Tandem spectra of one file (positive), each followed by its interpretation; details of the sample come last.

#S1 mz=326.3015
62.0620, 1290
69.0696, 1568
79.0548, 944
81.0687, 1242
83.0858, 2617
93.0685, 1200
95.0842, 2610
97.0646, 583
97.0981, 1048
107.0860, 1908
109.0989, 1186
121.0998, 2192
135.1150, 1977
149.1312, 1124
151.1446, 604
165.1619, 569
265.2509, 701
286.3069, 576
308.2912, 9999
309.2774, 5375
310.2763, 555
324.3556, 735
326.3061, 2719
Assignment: Tentatively the lipid NAE 18:1 (C20H39NO2, [M+H]+). Retention time: 8.2 min.
Assigned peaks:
  69.0696 C5H9+
  79.0548 C6H7+
  81.0687 C6H9+
  83.0858 C6H11+
  93.0685 C7H9+
  95.0842 C7H11+
  97.0646 C6H9O+
  107.0860 C8H11+
  109.0989 C8H13+
  121.0998 C9H13+
  135.1150 C10H15+ loss of C10H25NO2
  149.1312 C11H17+ loss of C9H23NO2
  165.1619 C12H21+ loss of C8H19NO2
  265.2509 C18H33O+ loss of C2H7NO
  308.2912 C20H38NO+ loss of H2O
  309.2774 C20H37O2+ loss of NH3
  326.3061 C20H40NO2+ precursor

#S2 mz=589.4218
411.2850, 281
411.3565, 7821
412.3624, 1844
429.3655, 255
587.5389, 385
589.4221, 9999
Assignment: Best ion formula, uncertain: C30H62NaO9+. This ion alone may not settle the call. Retention time: 8.5 min.

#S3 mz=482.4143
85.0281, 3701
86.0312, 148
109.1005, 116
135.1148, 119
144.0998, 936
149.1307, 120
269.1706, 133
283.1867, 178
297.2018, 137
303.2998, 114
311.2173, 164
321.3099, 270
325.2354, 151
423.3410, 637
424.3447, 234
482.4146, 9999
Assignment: Tentatively the lipid CAR 22:1 (C29H56NO4, [M]+). Retention time: 8.8 min.
Assigned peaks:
  85.0281 C4H5O2+
  144.0998 C7H14NO2+
  283.1867 C16H27O4+ loss of C13H29N
  311.2173 C18H31O4+ loss of C11H25N
  321.3099 C22H41O+ loss of C7H15NO3
  325.2354 C19H33O4+ loss of C10H23N
  423.3410 C26H47O4+ loss of C3H9N
  482.4146 C29H56NO4+ precursor

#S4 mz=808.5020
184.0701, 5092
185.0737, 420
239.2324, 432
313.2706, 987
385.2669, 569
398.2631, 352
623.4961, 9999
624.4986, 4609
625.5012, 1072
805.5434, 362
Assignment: Composition C44H75NO10P+; not identified further. Retention time: 8.8 min.

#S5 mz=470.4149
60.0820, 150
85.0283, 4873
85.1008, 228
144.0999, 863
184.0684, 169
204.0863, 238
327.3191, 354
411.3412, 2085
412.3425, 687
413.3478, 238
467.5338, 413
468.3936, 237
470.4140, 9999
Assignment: Likely formula C28H55NO4 ([M+H]+, ion C28H56NO4+). Retention time: 8.9 min.
Assigned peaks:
  85.0283 C4H5O2+
  85.1008 C6H13+
  144.0999 C7H14NO2+
  411.3412 C25H47O4+ loss of C3H9N
  470.4140 C28H56NO4+ precursor

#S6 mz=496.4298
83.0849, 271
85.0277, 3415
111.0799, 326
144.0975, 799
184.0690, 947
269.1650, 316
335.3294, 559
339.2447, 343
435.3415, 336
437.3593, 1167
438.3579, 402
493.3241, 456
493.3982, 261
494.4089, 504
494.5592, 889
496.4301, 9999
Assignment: Precursor loses C3H9N to 437.3593. Low-mass fragments fit 83.0849 C6H11+. Retention time: 9.0 min.

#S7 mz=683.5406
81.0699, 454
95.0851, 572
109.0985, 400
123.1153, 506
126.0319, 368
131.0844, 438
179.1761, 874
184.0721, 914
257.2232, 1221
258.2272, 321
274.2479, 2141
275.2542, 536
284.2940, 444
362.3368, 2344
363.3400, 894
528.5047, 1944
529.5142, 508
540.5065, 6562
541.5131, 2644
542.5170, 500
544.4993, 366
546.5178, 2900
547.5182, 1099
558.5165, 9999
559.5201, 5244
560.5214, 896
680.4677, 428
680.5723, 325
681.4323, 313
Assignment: Reads as inorganic or metal-containing ion. Retention time: 9.0 min.

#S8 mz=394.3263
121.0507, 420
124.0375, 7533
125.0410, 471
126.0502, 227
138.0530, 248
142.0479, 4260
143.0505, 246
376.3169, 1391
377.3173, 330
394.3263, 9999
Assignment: Best ion formula, uncertain: C24H44NO3+. Retention time: 9.2 min.
Assigned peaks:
  124.0375 C6H6NO2+
  142.0479 C6H8NO3+
  376.3169 C24H42NO2+ loss of H2O
  394.3263 C24H44NO3+ precursor

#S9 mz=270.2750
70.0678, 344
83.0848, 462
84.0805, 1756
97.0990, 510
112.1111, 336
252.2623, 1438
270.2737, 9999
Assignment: Low-mass fragments fit 112.1111 C7H14N+, 97.0990 C7H13+. Retention time: 9.5 min.

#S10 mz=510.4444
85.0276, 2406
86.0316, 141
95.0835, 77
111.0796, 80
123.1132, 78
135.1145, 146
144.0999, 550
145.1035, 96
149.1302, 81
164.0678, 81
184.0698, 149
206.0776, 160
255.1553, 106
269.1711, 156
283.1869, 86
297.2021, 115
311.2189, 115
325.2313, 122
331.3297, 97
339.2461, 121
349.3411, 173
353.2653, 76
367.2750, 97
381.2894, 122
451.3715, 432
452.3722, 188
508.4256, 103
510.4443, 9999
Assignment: Tentatively the lipid CAR 24:1 (C31H60NO4, [M]+). Retention time: 9.5 min.
Assigned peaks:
  85.0276 C4H5O2+
  135.1145 C10H15+
  144.0999 C7H14NO2+
  255.1553 C14H23O4+
  269.1711 C15H25O4+
  297.2021 C17H29O4+
  311.2189 C18H31O4+ loss of C13H29N
  349.3411 C24H45O+ loss of C7H15NO3
  451.3715 C28H51O4+ loss of C3H9N
  510.4443 C31H60NO4+ precursor

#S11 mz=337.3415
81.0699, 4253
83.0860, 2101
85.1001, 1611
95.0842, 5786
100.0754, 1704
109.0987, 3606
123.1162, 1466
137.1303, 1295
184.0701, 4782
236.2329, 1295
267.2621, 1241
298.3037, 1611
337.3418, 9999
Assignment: Low-mass fragments fit 85.1001 C6H13+, 83.0860 C6H11+. Retention time: 10.1 min.

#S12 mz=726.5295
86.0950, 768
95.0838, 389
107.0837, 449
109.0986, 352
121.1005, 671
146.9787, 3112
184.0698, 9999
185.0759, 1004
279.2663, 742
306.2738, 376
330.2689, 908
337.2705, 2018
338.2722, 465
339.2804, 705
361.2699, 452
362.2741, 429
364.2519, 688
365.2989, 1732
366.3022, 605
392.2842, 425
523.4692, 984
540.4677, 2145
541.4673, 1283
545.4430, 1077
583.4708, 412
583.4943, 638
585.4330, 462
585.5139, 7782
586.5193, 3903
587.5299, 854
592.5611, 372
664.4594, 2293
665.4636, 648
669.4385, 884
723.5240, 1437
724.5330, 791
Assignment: Precursor loses C2H8NO4P to 585.5139. Low-mass fragments fit 86.0950 C5H12N+. Retention time: 10.1 min.

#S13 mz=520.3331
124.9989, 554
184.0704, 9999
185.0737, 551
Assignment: Probably LPC 18:2, C26H50NO7P, as [M+H]+. Retention time: 10.2 min.
Assigned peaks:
  124.9989 C2H6O4P+
  184.0704 C5H15NO4P+

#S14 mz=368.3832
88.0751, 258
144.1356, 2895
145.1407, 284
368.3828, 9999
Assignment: Composition C24H50NO+; not identified further. This scan alone may not settle the call. Retention time: 10.4 min.

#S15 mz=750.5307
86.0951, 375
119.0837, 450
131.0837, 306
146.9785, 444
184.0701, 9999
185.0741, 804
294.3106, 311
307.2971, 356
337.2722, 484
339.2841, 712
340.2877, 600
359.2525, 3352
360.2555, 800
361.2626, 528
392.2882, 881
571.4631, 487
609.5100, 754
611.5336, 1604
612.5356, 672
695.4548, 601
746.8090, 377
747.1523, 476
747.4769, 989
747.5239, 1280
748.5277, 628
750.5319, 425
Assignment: Best ion formula, uncertain: C43H77NO7P+. This scan alone may not settle the call. Retention time: 10.5 min.
Assigned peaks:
  119.0837 C9H11+
  337.2722 C21H37O3+
  339.2841 C21H39O3+
  359.2525 C23H35O3+

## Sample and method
Source given for the study: food metagenome
Instrument: maXis
Extract: ethanol-water (19:1)
Material: Beef_shortribs_cooked_NS_as_to_fat_eaten
Method: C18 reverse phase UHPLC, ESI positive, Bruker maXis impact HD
Setting: solid material, frozen
Study: GFOP - Food - Beverage - Data set 1
Repository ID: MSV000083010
